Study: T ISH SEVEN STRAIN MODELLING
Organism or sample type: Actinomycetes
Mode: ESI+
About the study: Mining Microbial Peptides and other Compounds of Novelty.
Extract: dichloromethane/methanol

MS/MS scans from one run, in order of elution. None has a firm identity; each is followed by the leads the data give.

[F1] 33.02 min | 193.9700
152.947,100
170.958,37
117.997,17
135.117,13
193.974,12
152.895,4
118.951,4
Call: Likely inorganic or metal-containing ion.

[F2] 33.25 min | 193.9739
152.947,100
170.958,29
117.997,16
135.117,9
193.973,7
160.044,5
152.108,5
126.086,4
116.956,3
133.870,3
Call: Likely inorganic or metal-containing ion.

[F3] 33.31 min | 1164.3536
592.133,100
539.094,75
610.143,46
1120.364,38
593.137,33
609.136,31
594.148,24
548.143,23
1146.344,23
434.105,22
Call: Mass differences fit H2O to 1146.344, CO2 to 1120.364.

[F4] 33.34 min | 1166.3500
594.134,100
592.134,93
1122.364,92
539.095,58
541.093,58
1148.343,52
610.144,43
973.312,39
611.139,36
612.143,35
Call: Mass differences fit H2O to 1148.343, CO2 to 1122.364.

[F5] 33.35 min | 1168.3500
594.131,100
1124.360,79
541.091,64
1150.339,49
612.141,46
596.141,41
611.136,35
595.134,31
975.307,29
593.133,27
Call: Mass differences fit H2O to 1150.339, CO2 to 1124.360.

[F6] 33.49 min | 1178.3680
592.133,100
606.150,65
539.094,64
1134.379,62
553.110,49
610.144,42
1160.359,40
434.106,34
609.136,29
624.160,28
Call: Mass differences fit H2O to 1160.359, CO2 to 1134.379.

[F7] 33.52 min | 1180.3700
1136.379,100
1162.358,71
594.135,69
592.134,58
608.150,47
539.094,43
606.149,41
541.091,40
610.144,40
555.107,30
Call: Mass differences fit H2O to 1162.358, CO2 to 1136.379.

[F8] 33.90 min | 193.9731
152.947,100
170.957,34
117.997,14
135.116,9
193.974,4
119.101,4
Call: Likely inorganic or metal-containing ion.

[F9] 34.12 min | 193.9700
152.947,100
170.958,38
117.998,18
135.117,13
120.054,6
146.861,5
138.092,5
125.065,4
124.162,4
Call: Likely inorganic or metal-containing ion.

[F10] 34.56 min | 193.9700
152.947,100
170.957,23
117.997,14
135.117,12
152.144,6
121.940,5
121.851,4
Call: Likely inorganic or metal-containing ion.

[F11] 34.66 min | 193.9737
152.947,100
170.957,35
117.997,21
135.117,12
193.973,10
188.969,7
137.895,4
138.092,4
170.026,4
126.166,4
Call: Likely inorganic or metal-containing ion.
